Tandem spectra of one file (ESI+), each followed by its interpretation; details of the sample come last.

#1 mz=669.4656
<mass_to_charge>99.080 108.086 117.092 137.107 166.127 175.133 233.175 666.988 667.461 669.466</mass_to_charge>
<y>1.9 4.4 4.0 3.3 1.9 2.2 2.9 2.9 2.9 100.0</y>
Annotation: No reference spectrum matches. No formula scored well. Fragments with one fitting formula: 137.107 C8H13N2+, 99.080 C6H11O+. tR 526 s.

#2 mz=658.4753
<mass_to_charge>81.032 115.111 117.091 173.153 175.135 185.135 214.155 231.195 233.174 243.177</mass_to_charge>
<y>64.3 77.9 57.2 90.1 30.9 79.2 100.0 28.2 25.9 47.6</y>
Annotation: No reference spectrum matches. No formula scored well. Fragments with one fitting formula: 173.153 C10H21O2+. tR 527 s.

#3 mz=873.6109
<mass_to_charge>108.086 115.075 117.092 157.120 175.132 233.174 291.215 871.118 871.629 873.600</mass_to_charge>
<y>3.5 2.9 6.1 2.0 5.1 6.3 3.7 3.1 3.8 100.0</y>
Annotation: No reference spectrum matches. No formula scored well. Fragments with one fitting formula: 115.075 C6H11O2+. tR 527 s.

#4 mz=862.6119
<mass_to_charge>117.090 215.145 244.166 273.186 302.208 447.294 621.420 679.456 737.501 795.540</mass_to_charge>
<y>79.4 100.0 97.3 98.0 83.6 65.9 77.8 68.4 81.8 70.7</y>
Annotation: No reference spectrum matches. No formula scored well. tR 527 s.

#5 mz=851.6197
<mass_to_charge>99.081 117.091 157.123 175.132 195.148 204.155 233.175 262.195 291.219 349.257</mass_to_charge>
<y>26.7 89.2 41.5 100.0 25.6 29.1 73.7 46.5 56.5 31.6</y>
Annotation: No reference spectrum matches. No formula scored well. Fragments with one fitting formula: 117.091 C6H13O2+, 99.081 C6H11O+. tR 527 s.

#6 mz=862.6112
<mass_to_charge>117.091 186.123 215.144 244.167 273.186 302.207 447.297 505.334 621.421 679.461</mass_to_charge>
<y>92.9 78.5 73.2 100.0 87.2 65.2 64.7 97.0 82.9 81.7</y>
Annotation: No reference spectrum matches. No formula scored well. Fragments with one fitting formula: 117.091 C6H13O2+. tR 528 s.

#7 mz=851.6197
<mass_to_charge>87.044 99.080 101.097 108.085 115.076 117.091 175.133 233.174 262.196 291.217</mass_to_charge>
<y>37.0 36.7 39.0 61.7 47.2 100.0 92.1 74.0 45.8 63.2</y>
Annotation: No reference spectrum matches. No formula scored well. Fragments with one fitting formula: 117.091 C6H13O2+, 101.097 C6H13O+, 87.044 C4H7O2+. tR 528 s.

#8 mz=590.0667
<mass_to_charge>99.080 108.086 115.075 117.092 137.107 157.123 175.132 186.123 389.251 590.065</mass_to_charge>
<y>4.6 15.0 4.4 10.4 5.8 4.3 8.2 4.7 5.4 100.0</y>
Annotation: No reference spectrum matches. No formula scored well. Fragments with one fitting formula: 157.123 C9H17O2+, 137.107 C8H13N2+, 115.075 C6H11O2+, 99.080 C6H11O+. tR 528 s.

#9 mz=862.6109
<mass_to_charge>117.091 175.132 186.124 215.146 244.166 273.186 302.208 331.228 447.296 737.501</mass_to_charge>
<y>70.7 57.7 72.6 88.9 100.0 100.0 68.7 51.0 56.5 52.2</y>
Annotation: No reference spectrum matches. No formula scored well. Fragments with one fitting formula: 117.091 C6H13O2+. tR 529 s.

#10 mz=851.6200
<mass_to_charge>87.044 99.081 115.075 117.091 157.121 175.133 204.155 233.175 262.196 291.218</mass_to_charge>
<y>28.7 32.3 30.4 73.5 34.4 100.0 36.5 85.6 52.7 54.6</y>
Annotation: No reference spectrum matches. No formula scored well. Fragments with one fitting formula: 117.091 C6H13O2+, 115.075 C6H11O2+, 99.081 C6H11O+, 87.044 C4H7O2+. tR 529 s.

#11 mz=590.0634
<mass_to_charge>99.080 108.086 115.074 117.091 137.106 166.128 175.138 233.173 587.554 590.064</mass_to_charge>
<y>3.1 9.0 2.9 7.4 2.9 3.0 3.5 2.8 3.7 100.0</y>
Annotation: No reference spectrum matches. No formula scored well. Fragments with one fitting formula: 117.091 C6H13O2+. tR 529 s.

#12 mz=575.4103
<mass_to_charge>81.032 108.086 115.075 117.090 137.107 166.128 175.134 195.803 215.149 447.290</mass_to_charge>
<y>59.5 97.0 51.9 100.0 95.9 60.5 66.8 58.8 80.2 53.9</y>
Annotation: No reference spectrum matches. No formula scored well. tR 529 s.

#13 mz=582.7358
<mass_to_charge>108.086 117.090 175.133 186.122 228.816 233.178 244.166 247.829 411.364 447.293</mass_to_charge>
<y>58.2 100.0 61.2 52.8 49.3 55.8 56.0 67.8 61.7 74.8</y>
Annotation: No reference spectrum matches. No formula scored well. tR 529 s.

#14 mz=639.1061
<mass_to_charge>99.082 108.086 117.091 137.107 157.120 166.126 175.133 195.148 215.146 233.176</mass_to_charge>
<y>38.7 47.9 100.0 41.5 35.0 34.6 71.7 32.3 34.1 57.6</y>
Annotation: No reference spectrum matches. No formula scored well. Fragments with one fitting formula: 137.107 C8H13N2+, 117.091 C6H13O2+. tR 530 s.

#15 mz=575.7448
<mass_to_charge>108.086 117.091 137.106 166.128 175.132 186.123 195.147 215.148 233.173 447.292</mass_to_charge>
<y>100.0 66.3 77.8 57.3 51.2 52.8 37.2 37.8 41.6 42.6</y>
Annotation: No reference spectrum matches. No formula scored well. Fragments with one fitting formula: 117.091 C6H13O2+. tR 531 s.

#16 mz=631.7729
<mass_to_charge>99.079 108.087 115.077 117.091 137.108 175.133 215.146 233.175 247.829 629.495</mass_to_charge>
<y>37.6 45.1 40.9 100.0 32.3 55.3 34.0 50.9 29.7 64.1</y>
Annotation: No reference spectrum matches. No formula scored well. Fragments with one fitting formula: 137.108 C8H13N2+, 117.091 C6H13O2+. tR 531 s.

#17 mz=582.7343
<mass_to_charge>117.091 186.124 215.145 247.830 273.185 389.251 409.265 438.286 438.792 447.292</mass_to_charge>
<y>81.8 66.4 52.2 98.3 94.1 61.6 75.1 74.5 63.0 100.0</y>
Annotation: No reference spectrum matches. No formula scored well. Fragments with one fitting formula: 117.091 C6H13O2+. tR 531 s.

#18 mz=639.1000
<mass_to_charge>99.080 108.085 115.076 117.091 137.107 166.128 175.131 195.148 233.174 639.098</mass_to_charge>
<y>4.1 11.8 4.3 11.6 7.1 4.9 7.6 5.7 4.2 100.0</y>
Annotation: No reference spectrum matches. No formula scored well. Fragments with one fitting formula: 137.107 C8H13N2+, 117.091 C6H13O2+. tR 532 s.

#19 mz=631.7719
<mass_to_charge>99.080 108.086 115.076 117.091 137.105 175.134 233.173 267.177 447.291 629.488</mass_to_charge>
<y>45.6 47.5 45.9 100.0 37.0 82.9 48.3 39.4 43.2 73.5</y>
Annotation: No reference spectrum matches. No formula scored well. Fragments with one fitting formula: 117.091 C6H13O2+, 99.080 C6H11O+. tR 532 s.

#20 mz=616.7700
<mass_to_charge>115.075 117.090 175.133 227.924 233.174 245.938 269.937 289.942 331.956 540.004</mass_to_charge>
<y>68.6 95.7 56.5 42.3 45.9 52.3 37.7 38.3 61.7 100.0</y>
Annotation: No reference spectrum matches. No formula scored well. Fragments with one fitting formula: 115.075 C6H11O2+. tR 532 s.

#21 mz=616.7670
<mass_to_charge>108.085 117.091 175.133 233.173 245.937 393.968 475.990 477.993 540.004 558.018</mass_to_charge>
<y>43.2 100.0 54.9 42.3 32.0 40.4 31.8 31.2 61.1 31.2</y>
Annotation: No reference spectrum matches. No formula scored well. Fragments with one fitting formula: 117.091 C6H13O2+. tR 533 s.

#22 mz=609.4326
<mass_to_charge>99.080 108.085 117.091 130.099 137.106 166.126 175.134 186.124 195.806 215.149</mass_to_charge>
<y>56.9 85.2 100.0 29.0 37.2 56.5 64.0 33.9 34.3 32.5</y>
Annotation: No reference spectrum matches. No formula scored well. Fragments with one fitting formula: 117.091 C6H13O2+, 99.080 C6H11O+. tR 534 s.

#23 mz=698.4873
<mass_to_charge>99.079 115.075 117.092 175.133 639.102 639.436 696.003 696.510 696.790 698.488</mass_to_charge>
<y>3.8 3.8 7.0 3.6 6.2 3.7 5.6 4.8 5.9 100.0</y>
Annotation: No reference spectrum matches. No formula scored well. tR 534 s.

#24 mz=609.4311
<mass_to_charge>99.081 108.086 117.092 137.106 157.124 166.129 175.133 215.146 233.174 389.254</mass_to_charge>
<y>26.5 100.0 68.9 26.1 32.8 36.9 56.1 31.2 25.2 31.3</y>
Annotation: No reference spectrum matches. No formula scored well. Fragments with one fitting formula: 99.081 C6H11O+. tR 535 s.

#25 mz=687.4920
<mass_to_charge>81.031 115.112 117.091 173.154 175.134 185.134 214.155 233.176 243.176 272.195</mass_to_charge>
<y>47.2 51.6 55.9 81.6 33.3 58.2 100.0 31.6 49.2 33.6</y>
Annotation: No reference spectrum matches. No formula scored well. Fragments with one fitting formula: 117.091 C6H13O2+, 115.112 C7H15O+. tR 535 s.

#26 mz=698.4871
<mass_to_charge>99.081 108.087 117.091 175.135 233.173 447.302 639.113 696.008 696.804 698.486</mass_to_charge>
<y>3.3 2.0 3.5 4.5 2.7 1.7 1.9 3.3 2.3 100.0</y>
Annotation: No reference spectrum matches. No formula scored well. Fragments with one fitting formula: 117.091 C6H13O2+, 99.081 C6H11O+. tR 535 s.

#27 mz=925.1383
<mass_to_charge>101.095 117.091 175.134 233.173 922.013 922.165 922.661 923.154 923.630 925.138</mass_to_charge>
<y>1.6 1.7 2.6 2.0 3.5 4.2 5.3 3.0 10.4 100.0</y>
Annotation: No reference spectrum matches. No formula scored well. Fragments with one fitting formula: 117.091 C6H13O2+. tR 535 s.

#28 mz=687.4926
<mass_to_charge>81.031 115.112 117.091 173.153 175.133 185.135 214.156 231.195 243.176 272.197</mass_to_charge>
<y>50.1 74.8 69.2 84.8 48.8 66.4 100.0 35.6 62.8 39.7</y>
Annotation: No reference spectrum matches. No formula scored well. Fragments with one fitting formula: 173.153 C10H21O2+, 117.091 C6H13O2+, 115.112 C7H15O+. tR 536 s.

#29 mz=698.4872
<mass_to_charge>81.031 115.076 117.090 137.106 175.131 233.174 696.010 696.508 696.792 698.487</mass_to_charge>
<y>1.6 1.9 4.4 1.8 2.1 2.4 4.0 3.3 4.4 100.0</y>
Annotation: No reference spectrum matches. No formula scored well. Fragments with one fitting formula: 115.076 C6H11O2+. tR 537 s.

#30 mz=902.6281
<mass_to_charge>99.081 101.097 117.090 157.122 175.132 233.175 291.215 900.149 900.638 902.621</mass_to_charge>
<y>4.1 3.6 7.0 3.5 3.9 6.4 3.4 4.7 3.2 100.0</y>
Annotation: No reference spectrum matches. No formula scored well. Fragments with one fitting formula: 157.122 C9H17O2+, 101.097 C6H13O+, 99.081 C6H11O+. tR 537 s.
